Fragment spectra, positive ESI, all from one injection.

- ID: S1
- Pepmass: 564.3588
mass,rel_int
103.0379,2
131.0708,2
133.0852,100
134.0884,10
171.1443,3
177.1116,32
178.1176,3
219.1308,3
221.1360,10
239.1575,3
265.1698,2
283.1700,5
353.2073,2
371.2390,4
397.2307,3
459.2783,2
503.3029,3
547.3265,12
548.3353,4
[M+NH4]+ of C24H50O13, probably dodecaethylene glycol, OCCOCCOCCOCCOCCOCCOCCOCCOCCOCCOCCOCCO. Class: Organooxygen compounds. This scan alone may not settle the call. Observed at 190 s.
Peaks:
  133.0852 = C6H13O3+
  177.1116 = C8H17O4+
  221.1360 = C10H21O5+
  283.1700 = C19H23O2+
  547.3265 = C24H51O13+ loss of NH3
Ranked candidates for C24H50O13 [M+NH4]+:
  dodecaethylene glycol, OCCOCCOCCOCCOCCOCCOCCOCCOCCOCCOCCOCCO: 85%
  something else: 15%

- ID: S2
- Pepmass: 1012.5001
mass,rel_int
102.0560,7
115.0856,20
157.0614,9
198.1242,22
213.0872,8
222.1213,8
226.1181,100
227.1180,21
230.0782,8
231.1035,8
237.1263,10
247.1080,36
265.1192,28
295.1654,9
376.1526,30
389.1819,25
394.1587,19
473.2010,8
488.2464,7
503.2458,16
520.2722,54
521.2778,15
Ion formula probably C48H70N9O15+. Class: Carboxylic acids and derivatives. Observed at 220 s.
Peaks:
  102.0560 = C4H8NO2+
  115.0856 = C5H11N2O+
  157.0614 = C6H9N2O3+
  198.1242 = C9H16N3O2+
  226.1181 = C10H16N3O3+
  227.1180 = C14H15N2O+
  237.1263 = C17H17O+
  247.1080 = C13H15N2O3+
Ranked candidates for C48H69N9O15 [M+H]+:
  CCC(C)C(NC(=O)C(Cc1ccc(O)cc1)NC(=O)C(CCC(N)=O)NC(=O)C1CCCN1C(=O)C(NC(=O)C(CCC(=O)O)NC(=O)C(NC(=O)C(N)Cc1ccc(O)cc1)C(C)O)C(C)C)C(=O)O: 21%
  something else: 79%

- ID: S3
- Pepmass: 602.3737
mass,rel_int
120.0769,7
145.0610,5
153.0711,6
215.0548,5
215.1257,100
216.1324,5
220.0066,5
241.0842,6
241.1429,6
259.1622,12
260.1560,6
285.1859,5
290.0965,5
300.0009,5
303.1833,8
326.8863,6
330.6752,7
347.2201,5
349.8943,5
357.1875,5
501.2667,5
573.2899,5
Ion C27H56NO13+, likely [M+NH4]+ of C27H52O13; structure open. This scan alone may not settle the call. Observed at 248 s.
Peaks:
  215.0548 = C9H11O6+
  215.1257 = C11H19O4+
  220.0066 = C6H6NO8+
  241.0842 = C15H13O3+
  241.1429 = C13H21O4+
  285.1859 = C19H25O2+
Ranked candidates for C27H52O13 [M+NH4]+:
  O=C(O)CCCCCCCC(=O)OCCOCCOCCOCCOCCOCCOCCOCCOCCO (in silico): 13%
  O=C(CCCCCCCC(=O)OCCOCCOCCOCCOCCO)OCCOCCOCCOCCO (in silico): 6%
  something else: 81%

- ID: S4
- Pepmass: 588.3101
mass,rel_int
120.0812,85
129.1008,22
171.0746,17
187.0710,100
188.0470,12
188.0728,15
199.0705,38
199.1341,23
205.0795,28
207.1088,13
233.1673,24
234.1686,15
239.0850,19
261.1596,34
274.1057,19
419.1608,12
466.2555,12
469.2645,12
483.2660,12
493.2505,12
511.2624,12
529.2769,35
Low-mass fragments fit 120.0812 C8H10N+. Often a marker: 120.0812 (phenylalanine immonium); isomers are possible. No confident formula. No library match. Observed at 256 s.

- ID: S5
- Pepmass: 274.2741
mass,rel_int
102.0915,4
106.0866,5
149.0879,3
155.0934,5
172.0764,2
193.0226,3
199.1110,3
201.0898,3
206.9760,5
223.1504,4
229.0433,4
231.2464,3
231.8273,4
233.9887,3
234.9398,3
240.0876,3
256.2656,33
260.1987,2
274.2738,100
Ion C16H36NO2+, likely [M+H]+ of C16H35NO2; structure open. Observed at 297 s.

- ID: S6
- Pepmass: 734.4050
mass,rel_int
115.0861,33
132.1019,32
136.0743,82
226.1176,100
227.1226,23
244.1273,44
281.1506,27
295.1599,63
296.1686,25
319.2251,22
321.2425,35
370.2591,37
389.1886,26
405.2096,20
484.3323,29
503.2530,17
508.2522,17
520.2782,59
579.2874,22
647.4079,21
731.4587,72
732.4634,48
Low-mass fragments fit 115.0861 C5H11N2O+. No confident formula. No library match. Observed at 305 s.

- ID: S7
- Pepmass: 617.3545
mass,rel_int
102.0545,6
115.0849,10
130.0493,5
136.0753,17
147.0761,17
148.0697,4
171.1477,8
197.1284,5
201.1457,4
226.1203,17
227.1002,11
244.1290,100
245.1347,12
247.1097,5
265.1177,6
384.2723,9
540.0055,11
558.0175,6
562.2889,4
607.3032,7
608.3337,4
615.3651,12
Low-mass fragments fit 130.0493 C5H8NO3+, 102.0545 C4H8NO2+. No confident formula. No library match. Observed at 313 s.

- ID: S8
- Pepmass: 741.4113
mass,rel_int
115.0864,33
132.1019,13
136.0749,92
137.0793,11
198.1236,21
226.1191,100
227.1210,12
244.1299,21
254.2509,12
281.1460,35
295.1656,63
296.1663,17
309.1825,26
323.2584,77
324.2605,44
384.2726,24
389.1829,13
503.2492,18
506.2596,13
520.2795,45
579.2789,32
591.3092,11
Low-mass fragments fit 115.0864 C5H11N2O+. No confident formula. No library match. Observed at 316 s.

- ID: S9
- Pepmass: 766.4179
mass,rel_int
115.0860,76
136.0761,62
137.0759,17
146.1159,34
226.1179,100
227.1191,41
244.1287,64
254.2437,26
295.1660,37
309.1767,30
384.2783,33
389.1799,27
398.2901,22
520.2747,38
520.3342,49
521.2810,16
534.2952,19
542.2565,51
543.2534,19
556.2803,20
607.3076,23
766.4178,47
Low-mass fragments fit 136.0761 C8H10NO+, 115.0860 C5H11N2O+. Often a marker: 136.0761 (tyrosine immonium); isomers are possible. No confident formula. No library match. Observed at 325 s.

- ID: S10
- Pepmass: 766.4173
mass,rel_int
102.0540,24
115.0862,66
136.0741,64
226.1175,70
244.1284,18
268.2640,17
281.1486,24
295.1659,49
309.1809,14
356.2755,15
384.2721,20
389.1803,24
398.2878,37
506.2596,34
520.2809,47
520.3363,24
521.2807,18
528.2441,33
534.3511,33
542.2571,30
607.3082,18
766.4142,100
Low-mass fragments fit 115.0862 C5H11N2O+, 102.0540 C4H8NO2+. No confident formula. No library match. Observed at 329 s.

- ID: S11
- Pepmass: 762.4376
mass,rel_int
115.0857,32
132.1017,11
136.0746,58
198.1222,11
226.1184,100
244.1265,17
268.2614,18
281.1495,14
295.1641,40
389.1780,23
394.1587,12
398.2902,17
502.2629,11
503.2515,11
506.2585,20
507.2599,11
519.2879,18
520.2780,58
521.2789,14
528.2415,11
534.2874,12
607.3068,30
Low-mass fragments fit 115.0857 C5H11N2O+. No confident formula. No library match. Observed at 329 s.

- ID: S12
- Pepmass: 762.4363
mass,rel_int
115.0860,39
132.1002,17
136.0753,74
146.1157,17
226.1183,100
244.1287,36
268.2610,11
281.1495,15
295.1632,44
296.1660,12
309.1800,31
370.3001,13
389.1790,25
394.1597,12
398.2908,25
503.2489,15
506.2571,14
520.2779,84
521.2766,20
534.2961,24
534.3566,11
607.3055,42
Low-mass fragments fit 115.0860 C5H11N2O+. No confident formula. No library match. Observed at 330 s.

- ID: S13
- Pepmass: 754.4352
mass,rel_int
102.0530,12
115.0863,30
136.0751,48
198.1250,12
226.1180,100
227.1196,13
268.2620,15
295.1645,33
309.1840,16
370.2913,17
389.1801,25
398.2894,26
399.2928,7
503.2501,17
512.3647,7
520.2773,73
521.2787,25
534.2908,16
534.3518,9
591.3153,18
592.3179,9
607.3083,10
Low-mass fragments fit 115.0863 C5H11N2O+. No confident formula. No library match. Observed at 347 s.

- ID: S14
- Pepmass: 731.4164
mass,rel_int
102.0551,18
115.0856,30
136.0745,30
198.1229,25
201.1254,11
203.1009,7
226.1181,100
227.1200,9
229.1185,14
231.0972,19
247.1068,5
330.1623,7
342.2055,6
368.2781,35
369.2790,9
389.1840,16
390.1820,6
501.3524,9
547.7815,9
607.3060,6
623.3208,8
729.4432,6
Low-mass fragments fit 115.0856 C5H11N2O+, 102.0551 C4H8NO2+. No confident formula. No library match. Observed at 353 s.

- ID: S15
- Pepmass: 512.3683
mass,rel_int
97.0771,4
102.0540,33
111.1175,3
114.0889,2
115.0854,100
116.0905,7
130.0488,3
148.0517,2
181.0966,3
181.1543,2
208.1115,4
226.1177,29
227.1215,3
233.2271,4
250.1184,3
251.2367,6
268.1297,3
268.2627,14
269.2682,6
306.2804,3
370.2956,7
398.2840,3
Ion C27H50N3O6+, likely [M+H]+ of C27H49N3O6; structure open. Class: Carboxylic acids and derivatives. Observed at 364 s.
Peaks:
  102.0540 = C4H8NO2+
  115.0854 = C5H11N2O+
  226.1177 = C10H16N3O3+
  251.2367 = C17H31O+
  268.2627 = C17H34NO+
  370.2956 = C21H40NO4+
Ranked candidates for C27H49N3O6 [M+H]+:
  CCCCCCCCCCCCCCC(O)CC(=O)NC(CCC(=O)O)C(=O)N1CCCC1C(N)=O (in silico): 6%
  CCCCCCCCCCCCCCC(O)CC(=O)NC(CCC(=O)O)C(=O)NC1CCCNC1=O (in silico): 4%
  something else: 90%

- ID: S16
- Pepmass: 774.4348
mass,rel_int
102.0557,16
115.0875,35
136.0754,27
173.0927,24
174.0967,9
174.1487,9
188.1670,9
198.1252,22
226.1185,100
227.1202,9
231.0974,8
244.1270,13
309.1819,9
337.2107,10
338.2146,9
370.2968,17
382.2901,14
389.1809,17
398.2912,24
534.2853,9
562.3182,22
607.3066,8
Low-mass fragments fit 115.0875 C5H11N2O+, 102.0557 C4H8NO2+. No confident formula. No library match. Observed at 378 s.

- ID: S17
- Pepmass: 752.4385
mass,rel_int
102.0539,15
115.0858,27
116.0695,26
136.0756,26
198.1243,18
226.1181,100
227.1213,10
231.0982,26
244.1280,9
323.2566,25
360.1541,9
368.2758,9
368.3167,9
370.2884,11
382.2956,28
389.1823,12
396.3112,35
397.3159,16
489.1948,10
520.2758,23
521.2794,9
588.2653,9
Low-mass fragments fit 116.0695 C5H10NO2+, 115.0858 C5H11N2O+, 102.0539 C4H8NO2+. No confident formula. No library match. Observed at 386 s.

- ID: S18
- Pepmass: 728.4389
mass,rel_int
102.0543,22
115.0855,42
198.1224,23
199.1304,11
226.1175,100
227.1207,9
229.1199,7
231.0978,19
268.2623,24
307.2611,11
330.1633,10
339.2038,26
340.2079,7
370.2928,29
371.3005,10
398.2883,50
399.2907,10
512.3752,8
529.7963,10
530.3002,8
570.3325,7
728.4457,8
Low-mass fragments fit 115.0855 C5H11N2O+, 102.0543 C4H8NO2+. No confident formula. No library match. Observed at 388 s.

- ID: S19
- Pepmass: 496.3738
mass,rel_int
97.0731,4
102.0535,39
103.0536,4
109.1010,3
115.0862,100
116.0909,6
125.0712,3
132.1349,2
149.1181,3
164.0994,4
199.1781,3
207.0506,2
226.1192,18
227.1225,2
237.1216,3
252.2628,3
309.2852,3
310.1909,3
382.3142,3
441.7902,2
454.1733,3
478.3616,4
Ion formula probably C27H50N3O5+. Observed at 394 s.
Peaks:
  102.0535 = C4H8NO2+
  115.0862 = C5H11N2O+
  226.1192 = C10H16N3O3+
  478.3616 = C27H48N3O4+ loss of H2O

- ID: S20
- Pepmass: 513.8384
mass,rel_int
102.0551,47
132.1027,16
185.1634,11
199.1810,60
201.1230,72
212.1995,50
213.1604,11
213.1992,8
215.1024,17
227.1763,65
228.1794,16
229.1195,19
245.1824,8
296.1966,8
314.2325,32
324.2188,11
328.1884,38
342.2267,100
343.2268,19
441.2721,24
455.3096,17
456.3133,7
Low-mass fragments fit 132.1027 C6H14NO2+, 102.0551 C4H8NO2+. No confident formula. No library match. Observed at 400 s.

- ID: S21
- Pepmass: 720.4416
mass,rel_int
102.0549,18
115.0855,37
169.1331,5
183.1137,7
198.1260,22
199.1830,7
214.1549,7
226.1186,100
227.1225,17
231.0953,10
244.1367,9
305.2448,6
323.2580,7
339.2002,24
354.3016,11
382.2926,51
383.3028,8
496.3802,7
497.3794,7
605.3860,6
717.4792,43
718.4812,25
Low-mass fragments fit 115.0855 C5H11N2O+, 102.0549 C4H8NO2+. No confident formula. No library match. Observed at 409 s.

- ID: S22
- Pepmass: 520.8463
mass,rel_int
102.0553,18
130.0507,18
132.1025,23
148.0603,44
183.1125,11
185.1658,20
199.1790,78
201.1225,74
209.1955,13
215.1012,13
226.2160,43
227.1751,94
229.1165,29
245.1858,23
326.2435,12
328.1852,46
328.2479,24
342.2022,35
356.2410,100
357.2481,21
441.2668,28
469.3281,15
Low-mass fragments fit 132.1025 C6H14NO2+, 102.0553 C4H8NO2+. No confident formula. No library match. Observed at 415 s.

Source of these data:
Sample origin: Actinomycetes
Study: T ISH SEVEN STRAIN MODELLING
